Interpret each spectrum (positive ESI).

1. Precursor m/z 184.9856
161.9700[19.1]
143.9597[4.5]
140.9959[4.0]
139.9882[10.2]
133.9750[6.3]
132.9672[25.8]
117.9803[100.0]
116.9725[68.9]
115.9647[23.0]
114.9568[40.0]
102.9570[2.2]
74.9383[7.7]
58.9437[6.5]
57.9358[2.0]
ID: Reads as inorganic or metal-containing ion. Confidence 0.80. Retention 6.6 min.

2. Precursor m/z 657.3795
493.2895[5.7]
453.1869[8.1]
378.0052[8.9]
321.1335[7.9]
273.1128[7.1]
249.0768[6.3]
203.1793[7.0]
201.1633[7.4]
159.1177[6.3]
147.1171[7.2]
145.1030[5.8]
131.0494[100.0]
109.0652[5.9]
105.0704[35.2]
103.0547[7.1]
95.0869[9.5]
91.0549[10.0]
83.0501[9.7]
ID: Small ions: 159.1177 C12H15+, 147.1171 C11H15+, 109.0652 C7H9O+, 105.0704 C8H9+, 103.0547 C8H7+, 91.0549 C7H7+, 83.0501 C5H7O+. No confident formula. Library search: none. Retention 6.6 min.

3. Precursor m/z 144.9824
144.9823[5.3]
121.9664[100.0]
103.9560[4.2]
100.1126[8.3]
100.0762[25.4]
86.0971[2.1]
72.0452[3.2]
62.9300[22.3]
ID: Reads as inorganic or metal-containing ion. A better scan would help confirm this. Confidence 0.77. Retention 6.6 min.

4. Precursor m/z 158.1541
158.1542[100.0] = C9H20NO+ (precursor)
140.1438[1.1] = C9H18N+ (loss of H2O)
123.1173[5.0] = C9H15+ (loss of H2O + NH3)
102.0920[7.2] = C5H12NO+ (loss of C4H8)
98.0969[0.8]
85.0656[3.0] = C5H9O+ (loss of C4H11N)
81.0706[1.1] = C6H9+ (loss of C3H11NO)
72.0816[1.1] = C4H10N+ (loss of C5H10O)
58.0661[24.3] = C3H8N+
57.0709[3.1] = C4H9+
ID: [M+H]+ of C9H19NO, probably 2,2,6,6-Tetramethyl-4-piperidinol, CC1(C)CC(O)CC(C)(C)N1. Confidence 0.77. Retention 6.6 min.
Candidates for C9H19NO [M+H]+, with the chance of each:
  2,2,6,6-Tetramethyl-4-piperidinol, CC1(C)CC(O)CC(C)(C)N1: 0.77
  not listed: 0.23

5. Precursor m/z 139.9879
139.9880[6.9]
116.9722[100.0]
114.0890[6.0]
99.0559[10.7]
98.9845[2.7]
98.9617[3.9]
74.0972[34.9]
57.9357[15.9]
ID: No confident formula. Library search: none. Retention 6.7 min.

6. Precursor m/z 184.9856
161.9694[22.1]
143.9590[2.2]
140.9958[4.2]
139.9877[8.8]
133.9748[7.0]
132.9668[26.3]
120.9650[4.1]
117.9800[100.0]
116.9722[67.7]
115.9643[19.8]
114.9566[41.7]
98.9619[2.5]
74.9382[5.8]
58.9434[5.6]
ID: Reads as inorganic or metal-containing ion. Confidence 0.80. Retention 6.7 min.

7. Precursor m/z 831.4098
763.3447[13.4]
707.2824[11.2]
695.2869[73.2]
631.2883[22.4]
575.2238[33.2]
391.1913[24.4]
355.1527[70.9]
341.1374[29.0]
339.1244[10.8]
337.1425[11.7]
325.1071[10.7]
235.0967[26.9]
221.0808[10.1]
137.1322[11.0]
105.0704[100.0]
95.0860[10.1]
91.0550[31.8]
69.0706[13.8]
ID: Small ions: 105.0704 C8H9+, 95.0860 C7H11+, 91.0550 C7H7+, 69.0706 C5H9+. Possible markers: 91.0550 (benzyl or tropylium). No confident formula. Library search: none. Retention 6.7 min.

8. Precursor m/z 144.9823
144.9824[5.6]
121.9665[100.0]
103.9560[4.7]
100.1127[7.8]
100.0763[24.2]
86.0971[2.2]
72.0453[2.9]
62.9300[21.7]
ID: Reads as inorganic or metal-containing ion. A better scan would help confirm this. Confidence 0.78. Retention 6.7 min.

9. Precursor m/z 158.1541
158.1541[100.0] = C9H20NO+ (precursor)
130.0654[0.6]
123.1170[5.5] = C9H15+ (loss of H2O + NH3)
102.0919[6.8] = C5H12NO+ (loss of C4H8)
85.0656[3.2] = C5H9O+ (loss of C4H11N)
72.0815[0.6]
58.0661[26.4] = C3H8N+
57.0709[3.2] = C4H9+
ID: [M+H]+ of C9H19NO, probably 2,2,6,6-Tetramethyl-4-piperidinol, CC1(C)CC(O)CC(C)(C)N1. Confidence 0.77. Retention 6.7 min.
Candidates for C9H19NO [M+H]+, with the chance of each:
  2,2,6,6-Tetramethyl-4-piperidinol, CC1(C)CC(O)CC(C)(C)N1: 0.77
  not listed: 0.23

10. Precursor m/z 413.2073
413.2073[94.3] = C23H29N2O5+ (precursor)
358.2207[2.4]
303.2373[2.6]
296.0033[2.2]
222.1135[15.5] = C12H16NO3+
204.1022[100.0] = C12H14NO2+
190.0875[2.9]
189.0786[7.9]
173.0842[14.7] = C11H11NO+•
130.0296[2.2]
101.0310[2.0]
ID: Tentatively Reserpiline, COC(=O)C1=COC(C)C2CN3CCc4c([nH]c5cc(OC)c(OC)cc45)C3CC12 (C23H28N2O5, [M+H]+). Confidence 0.59. Retention 6.7 min.
Candidates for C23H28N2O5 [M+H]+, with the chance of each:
  Reserpiline, COC(=O)C1=COC(C)C2CN3CCc4c([nH]c5cc(OC)c(OC)cc45)C3CC12: 0.59
  not listed: 0.41

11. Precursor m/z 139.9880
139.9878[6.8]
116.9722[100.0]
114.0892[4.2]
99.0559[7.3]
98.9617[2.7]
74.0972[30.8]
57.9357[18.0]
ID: No confident formula. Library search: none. Retention 6.7 min.

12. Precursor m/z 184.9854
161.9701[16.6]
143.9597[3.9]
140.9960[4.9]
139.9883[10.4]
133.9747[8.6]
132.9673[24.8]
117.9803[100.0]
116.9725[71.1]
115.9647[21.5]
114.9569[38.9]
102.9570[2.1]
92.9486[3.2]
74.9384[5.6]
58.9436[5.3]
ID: Reads as inorganic or metal-containing ion. Confidence 0.80. Retention 6.7 min.

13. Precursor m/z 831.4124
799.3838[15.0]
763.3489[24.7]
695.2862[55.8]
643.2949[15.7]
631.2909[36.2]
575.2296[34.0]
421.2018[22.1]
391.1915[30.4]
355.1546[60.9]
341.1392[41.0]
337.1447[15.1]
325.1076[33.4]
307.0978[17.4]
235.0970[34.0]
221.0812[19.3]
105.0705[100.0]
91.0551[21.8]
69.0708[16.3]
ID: Small ions: 105.0705 C8H9+, 91.0551 C7H7+, 69.0708 C5H9+. Possible markers: 91.0551 (benzyl or tropylium). No confident formula. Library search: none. Retention 6.7 min.

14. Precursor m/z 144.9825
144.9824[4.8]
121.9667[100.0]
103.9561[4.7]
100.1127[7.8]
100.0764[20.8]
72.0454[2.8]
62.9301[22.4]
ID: Reads as inorganic or metal-containing ion. A better scan would help confirm this. Confidence 0.75. Retention 6.7 min.

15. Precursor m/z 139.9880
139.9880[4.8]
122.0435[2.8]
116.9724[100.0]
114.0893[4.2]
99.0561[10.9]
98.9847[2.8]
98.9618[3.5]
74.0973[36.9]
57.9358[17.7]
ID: No confident formula. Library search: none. Retention 6.7 min.

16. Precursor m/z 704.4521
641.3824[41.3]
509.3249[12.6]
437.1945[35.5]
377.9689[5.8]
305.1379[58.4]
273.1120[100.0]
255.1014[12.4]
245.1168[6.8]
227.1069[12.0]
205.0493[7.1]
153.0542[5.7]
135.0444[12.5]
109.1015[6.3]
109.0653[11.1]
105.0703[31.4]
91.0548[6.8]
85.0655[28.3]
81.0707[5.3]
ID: Small ions: 109.1015 C8H13+, 109.0653 C7H9O+, 105.0703 C8H9+, 91.0548 C7H7+, 85.0655 C5H9O+, 81.0707 C6H9+. No confident formula. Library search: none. Retention 6.7 min.

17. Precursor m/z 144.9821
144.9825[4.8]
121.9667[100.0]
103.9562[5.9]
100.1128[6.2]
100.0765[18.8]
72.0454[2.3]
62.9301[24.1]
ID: Reads as inorganic or metal-containing ion. A better scan would help confirm this. Confidence 0.78. Retention 6.7 min.

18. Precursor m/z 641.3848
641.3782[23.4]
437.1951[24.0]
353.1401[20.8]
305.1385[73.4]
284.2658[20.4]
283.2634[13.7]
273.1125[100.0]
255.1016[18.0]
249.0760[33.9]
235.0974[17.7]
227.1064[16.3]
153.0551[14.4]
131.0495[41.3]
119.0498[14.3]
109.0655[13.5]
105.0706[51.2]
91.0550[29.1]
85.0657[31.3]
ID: Small ions: 153.0551 C8H9O3+, 109.0655 C7H9O+, 105.0706 C8H9+, 91.0550 C7H7+, 85.0657 C5H9O+. Possible markers: 91.0550 (benzyl or tropylium). Tentative formulas, best first: C41H53O6+, score 0.35. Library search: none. Retention 6.8 min.

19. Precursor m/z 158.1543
158.1543[100.0] = C9H20NO+ (precursor)
123.1173[5.3] = C9H15+ (loss of H2O + NH3)
102.0921[7.3] = C5H12NO+ (loss of C4H8)
85.0656[2.6] = C5H9O+ (loss of C4H11N)
81.0703[0.8]
58.0662[24.2] = C3H8N+
57.0708[2.8] = C4H9+
ID: [M+H]+ of C9H19NO, probably 2,2,6,6-Tetramethyl-4-piperidinol, CC1(C)CC(O)CC(C)(C)N1. Confidence 0.77. Retention 6.8 min.
Candidates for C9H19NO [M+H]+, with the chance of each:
  2,2,6,6-Tetramethyl-4-piperidinol, CC1(C)CC(O)CC(C)(C)N1: 0.77
  not listed: 0.23

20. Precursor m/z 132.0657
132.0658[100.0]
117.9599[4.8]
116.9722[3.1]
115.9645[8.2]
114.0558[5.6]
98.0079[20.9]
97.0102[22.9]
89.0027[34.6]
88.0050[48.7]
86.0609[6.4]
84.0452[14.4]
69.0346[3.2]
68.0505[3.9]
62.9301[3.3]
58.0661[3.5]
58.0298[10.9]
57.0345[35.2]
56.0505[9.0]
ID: Best ion formula, uncertain: C5H10NO3+. Retention 6.8 min.

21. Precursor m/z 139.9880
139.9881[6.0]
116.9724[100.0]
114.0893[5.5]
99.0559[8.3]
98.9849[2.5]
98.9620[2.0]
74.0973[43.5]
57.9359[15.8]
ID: No confident formula. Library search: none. Retention 6.8 min.

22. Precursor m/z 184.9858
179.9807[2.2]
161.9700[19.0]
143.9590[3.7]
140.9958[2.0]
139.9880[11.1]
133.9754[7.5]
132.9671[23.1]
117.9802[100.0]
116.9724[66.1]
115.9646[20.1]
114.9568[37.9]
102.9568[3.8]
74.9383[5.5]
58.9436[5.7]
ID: Reads as inorganic or metal-containing ion. Confidence 0.80. Retention 6.8 min.

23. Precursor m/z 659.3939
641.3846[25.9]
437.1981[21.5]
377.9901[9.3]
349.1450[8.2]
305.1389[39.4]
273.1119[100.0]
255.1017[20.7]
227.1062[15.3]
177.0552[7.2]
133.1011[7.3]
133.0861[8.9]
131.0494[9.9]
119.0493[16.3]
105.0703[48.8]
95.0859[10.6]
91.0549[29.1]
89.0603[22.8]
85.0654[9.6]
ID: Losses from the precursor: H2O to 641.3846. Small ions: 133.1011 C10H13+, 105.0703 C8H9+, 95.0859 C7H11+, 91.0549 C7H7+, 89.0603 C4H9O2+, 85.0654 C5H9O+. Possible markers: 91.0549 (benzyl or tropylium), 89.0603 (polyethylene glycol unit). Tentative formulas, best first: C33H59N2O9S+, score 0.25. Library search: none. Retention 6.8 min.

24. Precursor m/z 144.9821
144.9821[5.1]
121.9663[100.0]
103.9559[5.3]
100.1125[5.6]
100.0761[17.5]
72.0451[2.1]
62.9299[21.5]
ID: Reads as inorganic or metal-containing ion. A better scan would help confirm this. Confidence 0.78. Retention 6.8 min.

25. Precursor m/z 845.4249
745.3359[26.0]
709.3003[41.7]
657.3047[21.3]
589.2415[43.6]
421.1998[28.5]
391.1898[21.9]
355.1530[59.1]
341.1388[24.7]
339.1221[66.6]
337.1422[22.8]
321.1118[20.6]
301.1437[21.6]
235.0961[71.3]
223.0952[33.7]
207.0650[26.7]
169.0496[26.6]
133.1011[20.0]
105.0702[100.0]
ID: Small ions: 133.1011 C10H13+, 105.0702 C8H9+. No confident formula. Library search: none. Retention 6.8 min.

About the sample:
Organism or sample type: Secamone ligustrifolia
MS platform: Q Exactive
Preparation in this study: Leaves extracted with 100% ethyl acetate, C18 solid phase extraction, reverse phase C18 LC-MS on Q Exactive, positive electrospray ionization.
Extract: ethyl acetate (100%)
Method: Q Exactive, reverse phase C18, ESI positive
Material: leaves
Dataset: sdiv ecometabolomics toydataset
